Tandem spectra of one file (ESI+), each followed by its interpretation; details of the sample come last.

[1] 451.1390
strong (>30%): 131.0485 [C9H7O+] 147.0439 [C9H7O2+]
medium (5-30%): 103.0547 [C8H7+] 119.0491 [C8H7O+] 132.0519 148.0470 303.0875
weak (<5%): 91.0554 120.0510 165.0566 287.0898 288.0929 304.0919
Interpretation: Ion C25H23O8+, likely [M+H]+ of C25H22O8; structure open. Estimated probability 0.74. Retention 308 s.

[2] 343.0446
strong (>30%): 285.0388 [C15H9O6+] 312.9969 313.0338 [C16H9O7+] 328.0217 343.0449 [C17H11O8+ (precursor)]
medium (5-30%): 229.0483 [C13H9O4+] 270.0147 282.0150 285.0037 286.0438 298.0089 299.0199 300.0271 310.0121 312.0268 313.9987 314.0345 327.0132 329.0260
weak (<5%): 214.0240 242.0208 297.0030
Interpretation: [M+H]+ of C17H10O8; best candidate, uncertain: COc1cc2c(=O)oc3c4c(cc5c(=O)oc(c1OC)c2c35)OCO4. Estimated probability 0.51. Retention 344 s.
Chance of each structure for C17H10O8 [M+H]+: COc1cc2c(=O)oc3c4c(cc5c(=O)oc(c1OC)c2c35)OCO4 (0.51) | other (0.49)

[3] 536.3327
strong (>30%): 184.0732 [C5H15NO4P+]
medium (5-30%): 86.0974 104.1069 [C5H14NO+] 185.0768 518.3247 [C26H49NO7P+] 519.3271 534.3179
weak (<5%): 124.9981 135.1192 258.1072 275.2045 381.1541 500.3097 533.3741
Interpretation: Ion C26H51NO8P+, likely [M+H]+ of C26H50NO8P; structure open. Likely class: Glycerophospholipids. Estimated probability 0.79. Retention 350 s.

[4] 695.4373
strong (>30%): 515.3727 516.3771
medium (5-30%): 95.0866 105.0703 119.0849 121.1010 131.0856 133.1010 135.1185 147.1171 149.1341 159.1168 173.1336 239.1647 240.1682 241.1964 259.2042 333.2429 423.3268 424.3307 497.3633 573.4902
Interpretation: Mass differences fit C6H12O6 to 515.3727. Low-mass fragments fit 159.1168 C12H15+, 147.1171 C11H15+, 133.1010 C10H13+, 131.0856 C10H11+, 121.1010 C9H13+, 119.0849 C9H11+, 105.0703 C8H9+. Retention 411 s.

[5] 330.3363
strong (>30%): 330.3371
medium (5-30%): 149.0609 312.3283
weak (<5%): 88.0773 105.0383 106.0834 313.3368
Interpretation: Ion formula C20H44NO2+; adduct and structure open. Retention 426 s.

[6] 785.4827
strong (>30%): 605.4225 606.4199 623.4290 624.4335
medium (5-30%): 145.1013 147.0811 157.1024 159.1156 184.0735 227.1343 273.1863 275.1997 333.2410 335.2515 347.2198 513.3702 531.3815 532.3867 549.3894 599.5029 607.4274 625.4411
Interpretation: Mass differences fit C6H10O5 to 623.4290. Low-mass fragments fit 145.1013 C11H13+. Retention 429 s.

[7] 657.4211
strong (>30%): 217.1429 [C11H21O4+] 261.2199 [C18H29O+] 335.2586 [C21H35O3+] 477.3584 [C29H49O5+]
medium (5-30%): 93.0738 95.0859 [C7H11+] 97.1011 [C7H13+] 107.0828 109.1016 [C8H13+] 121.1011 [C9H13+] 125.0948 [C8H13O+] 159.1181 161.1308 184.0702 218.1480 243.2082 259.2035 262.2223 336.2616 403.3206 [C26H43O3+] 478.3614 655.3033
Interpretation: Best ion formula, uncertain: C35H61O11+. Estimated probability 0.56. Retention 448 s.

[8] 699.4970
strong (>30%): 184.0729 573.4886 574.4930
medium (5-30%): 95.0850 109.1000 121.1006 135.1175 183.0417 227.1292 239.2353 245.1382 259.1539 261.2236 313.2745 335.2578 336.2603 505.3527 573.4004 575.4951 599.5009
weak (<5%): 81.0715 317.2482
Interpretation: Low-mass fragments fit 121.1006 C9H13+, 95.0850 C7H11+. Retention 448 s.

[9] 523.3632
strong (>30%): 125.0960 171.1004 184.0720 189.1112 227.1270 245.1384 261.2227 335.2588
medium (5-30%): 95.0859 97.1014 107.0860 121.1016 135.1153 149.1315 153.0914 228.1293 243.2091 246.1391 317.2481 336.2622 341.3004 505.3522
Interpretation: Mass differences fit H2O to 505.3522. Low-mass fragments fit 153.0914 C9H13O2+, 149.1315 C11H17+, 125.0960 C8H13O+, 121.1016 C9H13+, 107.0860 C8H11+, 97.1014 C7H13+, 95.0859 C7H11+. Retention 452 s.

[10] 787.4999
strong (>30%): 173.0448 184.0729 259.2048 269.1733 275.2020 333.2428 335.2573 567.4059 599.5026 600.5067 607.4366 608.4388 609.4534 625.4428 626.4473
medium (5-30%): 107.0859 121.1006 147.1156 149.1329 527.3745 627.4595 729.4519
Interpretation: Mass differences fit C6H12O6 to 607.4366. Low-mass fragments fit 149.1329 C11H17+, 121.1006 C9H13+, 107.0859 C8H11+. Retention 454 s.

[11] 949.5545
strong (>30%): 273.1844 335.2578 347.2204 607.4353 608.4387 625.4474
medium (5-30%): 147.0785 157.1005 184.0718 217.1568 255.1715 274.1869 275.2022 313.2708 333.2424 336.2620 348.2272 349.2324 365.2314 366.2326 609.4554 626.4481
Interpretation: Mass differences fit C12H20O10 to 625.4474. Low-mass fragments fit 157.1005 C12H13+. Retention 463 s.

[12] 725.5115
strong (>30%): 599.5045 [C39H67O4+] 600.5070
medium (5-30%): 93.0712 95.0850 [C7H11+] 121.1000 [C9H13+] 123.1172 [C9H15+] 135.1181 148.9968 183.0428 [C12H7O2+] 184.0723 [C9H12O4+•] 261.2221 263.2372 [C18H31O+] 335.2593 337.2763 339.2862 596.4760 597.4892 [C39H65O4+] 601.5080 722.4857
weak (<5%): 338.2808 467.3709 [C28H51O5+] 723.4869
Interpretation: Ion C41H74O8P+, likely [M+H]+ of C41H73O8P; structure open. Estimated probability 0.95. Retention 464 s.
Chance of each structure for C41H73O8P [M+H]+: CCCCCC=CCC=CCCCCCCCC(=O)OCC(COP(=O)(O)OCC)OC(=O)CCCCCCCC=CCC=CCCCCC (0.30) | CCC=CCC=CCC=CCCCCCCCCCC(=O)OC(COC(=O)CCCCCCCC=CCCCCCC)COP(=O)(O)OCC (0.09) | other (0.61)

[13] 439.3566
strong (>30%): 123.0805 [C8H11O+] 219.1740 [C15H23O+]
medium (5-30%): 95.0865 107.0865 109.1022 125.0994 135.0805 [C9H11O+] 145.1001 [C11H13+] 147.1158 [C11H15+] 149.1350 154.9436 159.1179 161.1329 [C12H17+] 173.1317 [C13H17+] 175.1479 [C13H19+] 187.1474 [C14H19+] 190.9657 191.1803 201.1627 [C15H21+] 205.1592 [C14H21O+] 220.1766 439.3545 [C30H47O2+ (precursor)]
Interpretation: Best ion formula, uncertain: C30H47O2+. Estimated probability 0.53. Retention 475 s.

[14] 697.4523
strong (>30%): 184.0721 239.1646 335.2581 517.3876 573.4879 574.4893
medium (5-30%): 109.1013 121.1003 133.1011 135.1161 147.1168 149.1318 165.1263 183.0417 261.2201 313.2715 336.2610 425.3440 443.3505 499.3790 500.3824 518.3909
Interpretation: Mass differences fit C6H12O6 to 517.3876. Low-mass fragments fit 149.1318 C11H17+, 147.1168 C11H15+, 135.1161 C10H15+, 133.1011 C10H13+, 121.1003 C9H13+, 109.1013 C8H13+. Retention 478 s.

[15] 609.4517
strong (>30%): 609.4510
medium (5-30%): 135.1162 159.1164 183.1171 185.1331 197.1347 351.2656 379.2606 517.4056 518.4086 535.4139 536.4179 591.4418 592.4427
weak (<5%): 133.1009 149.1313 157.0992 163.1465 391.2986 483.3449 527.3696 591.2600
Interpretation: Ion formula C39H61O5+; adduct and structure open. Retention 480 s.

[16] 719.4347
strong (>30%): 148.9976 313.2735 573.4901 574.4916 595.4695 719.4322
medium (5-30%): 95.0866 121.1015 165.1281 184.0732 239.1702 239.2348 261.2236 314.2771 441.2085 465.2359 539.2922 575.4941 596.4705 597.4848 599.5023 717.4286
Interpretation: Low-mass fragments fit 121.1015 C9H13+. Retention 482 s.

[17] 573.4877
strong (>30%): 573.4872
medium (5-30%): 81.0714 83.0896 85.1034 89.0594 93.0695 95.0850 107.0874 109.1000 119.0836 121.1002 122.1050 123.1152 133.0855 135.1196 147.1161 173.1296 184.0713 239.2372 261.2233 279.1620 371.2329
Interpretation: Best ion formula, uncertain: C37H65O4+. Retention 488 s.

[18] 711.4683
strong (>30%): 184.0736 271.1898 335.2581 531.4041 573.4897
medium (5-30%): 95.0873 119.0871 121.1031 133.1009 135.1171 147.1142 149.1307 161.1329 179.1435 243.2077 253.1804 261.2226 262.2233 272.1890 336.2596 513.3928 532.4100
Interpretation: Mass differences fit C6H12O6 to 531.4041. Low-mass fragments fit 161.1329 C12H17+, 135.1171 C10H15+, 133.1009 C10H13+. Retention 492 s.

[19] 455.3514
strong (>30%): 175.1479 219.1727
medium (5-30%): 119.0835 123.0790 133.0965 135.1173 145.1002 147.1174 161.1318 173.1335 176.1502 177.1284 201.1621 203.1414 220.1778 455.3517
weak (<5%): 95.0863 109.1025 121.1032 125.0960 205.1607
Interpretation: Best ion formula, uncertain: C30H47O3+. This spectrum alone may not be enough to confirm it. Retention 495 s.

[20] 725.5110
strong (>30%): 599.5045 [C39H67O4+] 600.5077
medium (5-30%): 121.1012 [C9H13+] 135.1159 [C10H15+] 148.9974 183.0420 [C5H12O5P+] 263.2370 [C18H31O+] 337.2749 596.4742 597.4842 598.4887 601.5089 722.4767
weak (<5%): 95.0849 [C7H11+] 109.1021 133.0995 149.1343 184.0738 261.2203 [C18H29O+] 339.2915 574.4878 723.4895
Interpretation: Ion C41H74O8P+, likely [M+H]+ of C41H73O8P; structure open. Estimated probability 0.97. Retention 495 s.
Chance of each structure for C41H73O8P [M+H]+: CCCCCC=CCC=CCCCCCCCC(=O)OCC(COP(=O)(O)OCC)OC(=O)CCCCCCCC=CCC=CCCCCC (0.30) | CCC=CCC=CCC=CCCCCCCCCCC(=O)OC(COC(=O)CCCCCCCC=CCCCCCC)COP(=O)(O)OCC (0.09) | other (0.61)

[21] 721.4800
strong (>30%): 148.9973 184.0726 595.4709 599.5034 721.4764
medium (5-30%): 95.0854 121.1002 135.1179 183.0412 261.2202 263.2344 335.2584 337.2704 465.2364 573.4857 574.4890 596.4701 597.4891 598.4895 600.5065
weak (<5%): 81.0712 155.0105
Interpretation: Low-mass fragments fit 121.1002 C9H13+, 95.0854 C7H11+. Retention 498 s.

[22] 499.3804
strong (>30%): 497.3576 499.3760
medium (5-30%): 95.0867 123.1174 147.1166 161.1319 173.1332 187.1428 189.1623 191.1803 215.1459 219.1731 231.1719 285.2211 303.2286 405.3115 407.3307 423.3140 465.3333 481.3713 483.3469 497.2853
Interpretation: Low-mass fragments fit 161.1319 C12H17+, 147.1166 C11H15+. Retention 505 s.

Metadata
Source given for the study: food metagenome
Acquired on: maXis
Preparation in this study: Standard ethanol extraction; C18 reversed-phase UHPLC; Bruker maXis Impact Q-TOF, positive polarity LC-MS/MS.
Run details: extract: ethanol; method: C18 RP-UHPLC, positive mode, maXis Impact
Study: GFOP - Food - Plate12 fruit vegetable
Repository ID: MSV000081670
